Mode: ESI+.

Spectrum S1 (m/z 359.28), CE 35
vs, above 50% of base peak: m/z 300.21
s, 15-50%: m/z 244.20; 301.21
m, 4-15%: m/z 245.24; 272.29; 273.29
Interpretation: Tentative composition C21H35N4O+. This scan alone may not settle the call. Retention 963 s.

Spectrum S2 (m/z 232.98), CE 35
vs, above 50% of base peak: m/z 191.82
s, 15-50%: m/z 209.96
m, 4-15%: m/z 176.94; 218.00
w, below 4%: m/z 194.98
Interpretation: Likely inorganic or metal-containing ion. This scan alone may not settle the call. Retention 987 s.

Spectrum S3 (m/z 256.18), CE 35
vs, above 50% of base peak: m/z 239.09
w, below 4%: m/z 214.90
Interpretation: Tentative composition C10H26NO6+. This ion alone may not settle the call. Retention 982 s.

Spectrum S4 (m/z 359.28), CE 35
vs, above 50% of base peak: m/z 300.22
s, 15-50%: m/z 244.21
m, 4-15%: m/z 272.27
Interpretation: Tentative composition C21H35N4O+. This scan alone may not settle the call. Retention 972 s.

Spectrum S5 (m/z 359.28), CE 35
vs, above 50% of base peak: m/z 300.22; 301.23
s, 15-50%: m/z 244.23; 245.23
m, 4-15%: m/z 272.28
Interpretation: Tentative composition C21H35N4O+. This scan alone may not settle the call. Retention 968 s.
Possible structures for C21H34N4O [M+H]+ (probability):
  0.30 CC(=NN)C1(O)CCC2C3CCC4=CC(=NN)CCC4(C)C3CCC21C
  0.70 other

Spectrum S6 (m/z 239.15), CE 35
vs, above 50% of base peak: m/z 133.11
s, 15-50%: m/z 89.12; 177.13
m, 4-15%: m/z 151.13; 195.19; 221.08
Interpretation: Composition C10H23O6+; not identified further. This scan alone may not settle the call. Retention 982 s.

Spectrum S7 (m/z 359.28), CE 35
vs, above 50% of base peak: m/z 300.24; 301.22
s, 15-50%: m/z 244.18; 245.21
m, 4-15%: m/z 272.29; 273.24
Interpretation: Tentative composition C21H35N4O+. This scan alone may not settle the call. Retention 964 s.

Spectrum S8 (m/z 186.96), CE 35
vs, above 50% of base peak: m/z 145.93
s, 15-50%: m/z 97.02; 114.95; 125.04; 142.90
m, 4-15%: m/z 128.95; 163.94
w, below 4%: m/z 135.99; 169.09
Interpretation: Likely inorganic or metal-containing ion. Retention 990 s.

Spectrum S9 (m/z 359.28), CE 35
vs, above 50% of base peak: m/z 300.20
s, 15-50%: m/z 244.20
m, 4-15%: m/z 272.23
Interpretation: Tentative composition C21H35N4O+. This scan alone may not settle the call. Retention 962 s.

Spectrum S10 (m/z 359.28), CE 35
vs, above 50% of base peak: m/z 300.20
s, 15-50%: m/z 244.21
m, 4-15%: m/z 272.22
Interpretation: Tentative composition C21H35N4O+. This scan alone may not settle the call. Retention 966 s.

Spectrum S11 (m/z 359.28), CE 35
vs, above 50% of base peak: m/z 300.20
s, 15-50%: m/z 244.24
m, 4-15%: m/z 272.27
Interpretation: Tentative composition C21H35N4O+. This scan alone may not settle the call. Retention 975 s.

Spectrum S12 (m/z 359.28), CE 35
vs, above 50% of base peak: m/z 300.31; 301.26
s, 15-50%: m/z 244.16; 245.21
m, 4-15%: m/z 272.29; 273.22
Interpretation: Tentative composition C21H35N4O+. This scan alone may not settle the call. Retention 966 s.

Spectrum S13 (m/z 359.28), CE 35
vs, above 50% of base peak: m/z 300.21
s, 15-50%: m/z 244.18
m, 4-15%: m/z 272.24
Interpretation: Tentative composition C21H35N4O+. This scan alone may not settle the call. Retention 977 s.
Possible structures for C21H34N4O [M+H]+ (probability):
  0.30 CC(=NN)C1(O)CCC2C3CCC4=CC(=NN)CCC4(C)C3CCC21C
  0.70 other

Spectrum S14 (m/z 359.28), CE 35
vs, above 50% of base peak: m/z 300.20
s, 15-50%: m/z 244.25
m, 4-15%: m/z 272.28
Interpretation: Tentative composition C21H35N4O+. This scan alone may not settle the call. Retention 970 s.

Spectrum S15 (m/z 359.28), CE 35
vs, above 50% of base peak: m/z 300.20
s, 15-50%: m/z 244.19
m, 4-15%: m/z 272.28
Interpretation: Tentative composition C21H35N4O+. This scan alone may not settle the call. Retention 968 s.

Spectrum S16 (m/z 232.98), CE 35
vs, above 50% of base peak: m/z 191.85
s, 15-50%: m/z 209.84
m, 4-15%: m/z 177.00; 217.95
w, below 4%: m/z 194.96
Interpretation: Likely inorganic or metal-containing ion. Retention 968 s.

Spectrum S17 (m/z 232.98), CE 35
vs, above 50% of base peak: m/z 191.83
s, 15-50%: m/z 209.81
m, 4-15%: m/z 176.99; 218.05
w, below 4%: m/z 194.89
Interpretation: Likely inorganic or metal-containing ion. Retention 989 s.

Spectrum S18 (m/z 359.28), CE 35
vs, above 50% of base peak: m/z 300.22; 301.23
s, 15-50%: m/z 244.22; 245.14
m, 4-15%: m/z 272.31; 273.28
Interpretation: Tentative composition C21H35N4O+. This scan alone may not settle the call. Retention 970 s.

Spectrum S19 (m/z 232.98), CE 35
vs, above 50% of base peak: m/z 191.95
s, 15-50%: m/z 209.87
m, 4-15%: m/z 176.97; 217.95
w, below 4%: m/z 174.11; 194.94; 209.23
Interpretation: Likely inorganic or metal-containing ion. Retention 993 s.

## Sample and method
Listed for the study as a whole: Physcomitrium patens, blank sample
Instrument: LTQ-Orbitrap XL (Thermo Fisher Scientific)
Sample: tissue: gametophore; organism: Physcomitrium patens; treatment: control
Title: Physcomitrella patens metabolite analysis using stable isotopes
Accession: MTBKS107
